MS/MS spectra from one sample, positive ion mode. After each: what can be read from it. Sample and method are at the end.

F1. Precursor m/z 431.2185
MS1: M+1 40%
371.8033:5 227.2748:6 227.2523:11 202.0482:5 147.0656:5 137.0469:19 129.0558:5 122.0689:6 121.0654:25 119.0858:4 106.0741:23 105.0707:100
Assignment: Fragments with one fitting formula: 137.0469 C5H5N4O+, 129.0558 C6H9O3+, 105.0707 C8H9+. Observed at 66 s. Energy setting: 25.

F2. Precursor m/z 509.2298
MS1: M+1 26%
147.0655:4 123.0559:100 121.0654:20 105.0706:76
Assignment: Best ion formula, uncertain: C28H38KO6+. This ion alone may not settle the call. Observed at 66 s. Energy setting: 25.

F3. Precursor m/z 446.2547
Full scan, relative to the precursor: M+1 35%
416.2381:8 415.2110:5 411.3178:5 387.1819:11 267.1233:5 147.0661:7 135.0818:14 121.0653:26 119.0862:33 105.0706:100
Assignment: Mass differences fit C3H9N to 387.1819. Fragments with one fitting formula: 135.0818 C9H11O+, 119.0862 C9H11+, 105.0706 C8H9+. Observed at 67 s. Energy setting: 25.

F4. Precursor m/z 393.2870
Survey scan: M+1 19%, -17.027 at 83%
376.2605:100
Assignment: Best ion formula, uncertain: C21H37N4O3+. This scan alone may not settle the call. Observed at 68 s. Energy setting: 25.

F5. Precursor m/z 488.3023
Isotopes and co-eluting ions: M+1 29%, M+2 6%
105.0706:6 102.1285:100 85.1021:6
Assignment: Best ion formula, uncertain: C28H42NO6+. Confidence 0.81. Observed at 68 s. Energy setting: 25.
Peak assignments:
  85.1021 = C6H13+
  102.1285 = C6H16N+
  105.0706 = C8H9+

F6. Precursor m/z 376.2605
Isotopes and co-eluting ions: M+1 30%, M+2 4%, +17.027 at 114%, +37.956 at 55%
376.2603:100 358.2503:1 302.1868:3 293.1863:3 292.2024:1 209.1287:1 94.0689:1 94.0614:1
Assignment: Composition C21H34N3O3+; not identified further. This scan alone may not settle the call. Observed at 69 s. Energy setting: 25.

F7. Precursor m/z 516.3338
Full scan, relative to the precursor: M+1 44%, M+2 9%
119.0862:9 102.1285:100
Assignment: Tentative formulas, best first: C30H46NO6+ (87% of fragment height). If C30H46NO6+: assigned ions: 119.0862 C9H11+, 102.1285 C6H16N+. Observed at 69 s. Energy setting: 25.

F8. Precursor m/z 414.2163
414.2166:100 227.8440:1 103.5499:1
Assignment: Best ion formula, uncertain: C21H33KN3O3+. This ion alone may not settle the call. Observed at 70 s. Energy setting: 25.

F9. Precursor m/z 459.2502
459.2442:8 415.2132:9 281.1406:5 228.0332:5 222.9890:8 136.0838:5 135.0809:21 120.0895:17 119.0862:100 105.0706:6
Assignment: Fragments with one fitting formula: 119.0862 C9H11+, 105.0706 C8H9+. Observed at 70 s. Energy setting: 25.

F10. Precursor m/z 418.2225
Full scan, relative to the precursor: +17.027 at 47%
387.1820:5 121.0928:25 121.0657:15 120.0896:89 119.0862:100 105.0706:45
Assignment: Fragments with one fitting formula: 121.0657 C8H9O+, 119.0862 C9H11+, 105.0706 C8H9+. Observed at 70 s. Energy setting: 25.

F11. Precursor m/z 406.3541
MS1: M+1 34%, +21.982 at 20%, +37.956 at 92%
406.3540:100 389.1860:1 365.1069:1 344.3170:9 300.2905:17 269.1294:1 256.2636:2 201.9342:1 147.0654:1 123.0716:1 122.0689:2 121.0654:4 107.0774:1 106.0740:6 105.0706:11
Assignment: Best ion formula, uncertain: C22H48NO5+. This scan alone may not settle the call. Observed at 71 s. Energy setting: 25.

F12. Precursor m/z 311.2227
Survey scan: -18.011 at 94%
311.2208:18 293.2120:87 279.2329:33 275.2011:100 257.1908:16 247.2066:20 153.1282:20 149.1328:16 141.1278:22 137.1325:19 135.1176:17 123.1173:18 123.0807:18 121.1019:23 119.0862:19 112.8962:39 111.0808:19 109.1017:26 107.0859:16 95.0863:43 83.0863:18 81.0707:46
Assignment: Composition C18H31O4+; not identified further. Confidence 1.00. Observed at 72 s. Energy setting: 25.
Peak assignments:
  81.0707 = C6H9+
  83.0863 = C6H11+
  95.0863 = C7H11+
  107.0859 = C8H11+
  109.1017 = C8H13+
  111.0808 = C7H11O+
  119.0862 = C9H11+
  121.1019 = C9H13+
  123.0807 = C8H11O+
  123.1173 = C9H15+
  135.1176 = C10H15+
  141.1278 = C9H17O+
  149.1328 = C11H17+
  153.1282 = C10H17O+
  247.2066 = C17H27O+
  311.2208 = precursor

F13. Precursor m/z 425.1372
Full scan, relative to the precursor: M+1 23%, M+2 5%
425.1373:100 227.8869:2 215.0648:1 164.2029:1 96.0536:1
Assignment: Composition C22H26KO6+; not identified further. This ion alone may not settle the call. Observed at 72 s. Energy setting: 25.

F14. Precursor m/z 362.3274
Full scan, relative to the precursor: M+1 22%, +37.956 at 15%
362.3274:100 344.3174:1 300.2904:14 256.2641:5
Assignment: Best ion formula, uncertain: C20H44NO4+. This scan alone may not settle the call. Observed at 73 s. Energy setting: 25.

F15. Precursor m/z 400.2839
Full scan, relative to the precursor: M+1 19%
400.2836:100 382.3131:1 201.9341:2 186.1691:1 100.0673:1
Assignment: Best ion formula, uncertain: C20H43KNO4+. This ion alone may not settle the call. Observed at 73 s. Energy setting: 25.

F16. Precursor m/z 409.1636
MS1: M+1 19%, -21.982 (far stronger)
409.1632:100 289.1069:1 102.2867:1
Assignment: Best ion formula, uncertain: C22H26NaO6+. This scan alone may not settle the call. Observed at 73 s. Energy setting: 25.

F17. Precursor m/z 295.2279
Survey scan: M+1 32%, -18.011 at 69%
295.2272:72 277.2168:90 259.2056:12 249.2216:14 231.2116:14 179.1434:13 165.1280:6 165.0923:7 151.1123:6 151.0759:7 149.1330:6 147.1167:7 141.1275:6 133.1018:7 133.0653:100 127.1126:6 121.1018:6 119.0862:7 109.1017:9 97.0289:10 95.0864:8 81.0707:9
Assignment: Mass differences fit CH2O2 + H2O to 231.2116. Fragments with one fitting formula: 149.1330 C11H17+, 133.1018 C10H13+, 127.1126 C8H15O+, 121.1018 C9H13+, 119.0862 C9H11+, 109.1017 C8H13+, 97.0289 C5H5O2+, 95.0864 C7H11+, 81.0707 C6H9+. Observed at 74 s. Energy setting: 25.

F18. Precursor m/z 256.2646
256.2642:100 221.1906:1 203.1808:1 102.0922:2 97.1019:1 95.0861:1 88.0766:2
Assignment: C16H34NO+; most likely C16H33NO as [M+H]+. No structure assigned. Confidence 0.89. Observed at 74 s. Energy setting: 25.
Peak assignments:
  88.0766 = C4H10NO+
  95.0861 = C7H11+
  97.1019 = C7H13+
  102.0922 = C5H12NO+
  256.2642 = precursor
Possible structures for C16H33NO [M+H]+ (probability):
  Palmitamide, CCCCCCCCCCCCCCCC(N)=O (24%)
  none of these (76%)

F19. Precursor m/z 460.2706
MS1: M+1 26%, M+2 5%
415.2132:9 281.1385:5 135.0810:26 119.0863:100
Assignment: Tentative formulas, best first: C26H38NO6+ (92% of fragment height). If C26H38NO6+: fragment formulas: 415.2132 C24H31O6+, 135.0810 C9H11O+, 119.0863 C9H11+. Observed at 75 s. Energy setting: 25.

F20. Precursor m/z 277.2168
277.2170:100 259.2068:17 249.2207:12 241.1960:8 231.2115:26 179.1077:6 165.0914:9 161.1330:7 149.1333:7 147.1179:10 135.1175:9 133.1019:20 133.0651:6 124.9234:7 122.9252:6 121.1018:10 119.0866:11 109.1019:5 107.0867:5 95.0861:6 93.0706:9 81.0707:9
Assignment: Composition C18H29O2+; not identified further. Confidence 1.00. The spectrum may be mixed. Observed at 78 s. Energy setting: 25.
Peak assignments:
  81.0707 = C6H9+
  93.0706 = C7H9+
  95.0861 = C7H11+
  107.0867 = C8H11+
  109.1019 = C8H13+
  119.0866 = C9H11+
  121.1018 = C9H13+
  133.0651 = C9H9O+
  133.1019 = C10H13+
  135.1175 = C10H15+
  147.1179 = C11H15+
  149.1333 = C11H17+
  161.1330 = C12H17+
  165.0914 = C10H13O2+
  179.1077 = C11H15O2+
  241.1960 = C18H25+
  259.2068 = C18H27O+
  277.2170 = precursor

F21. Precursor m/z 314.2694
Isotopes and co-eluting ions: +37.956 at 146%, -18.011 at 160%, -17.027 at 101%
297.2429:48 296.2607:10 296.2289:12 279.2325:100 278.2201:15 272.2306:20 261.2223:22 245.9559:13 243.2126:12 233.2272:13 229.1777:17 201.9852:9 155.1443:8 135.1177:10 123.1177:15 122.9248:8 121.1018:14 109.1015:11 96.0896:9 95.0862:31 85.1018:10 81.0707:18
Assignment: Mass differences fit NH3 to 297.2429, H2O + NH3 to 279.2325. Fragments with one fitting formula: 155.1443 C10H19O+, 123.1177 C9H15+, 109.1015 C8H13+, 95.0862 C7H11+, 85.1018 C6H13+, 81.0707 C6H9+. Observed at 79 s. Energy setting: 25.

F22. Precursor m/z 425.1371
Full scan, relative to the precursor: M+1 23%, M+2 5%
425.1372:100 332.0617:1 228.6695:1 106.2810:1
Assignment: Composition C22H26KO6+; not identified further. This ion alone may not settle the call. Observed at 80 s. Energy setting: 25.

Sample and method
MS platform: Thermo Q Exactive Plus Orbitrap
Sample metadata: run type: pooled QC; method: positive mode, reversed phase C18; material: Liver; chromatography: Reversed phase; ACQUITY UPLC CSH C18 (100 x 2.1mm,1.7um)
Project: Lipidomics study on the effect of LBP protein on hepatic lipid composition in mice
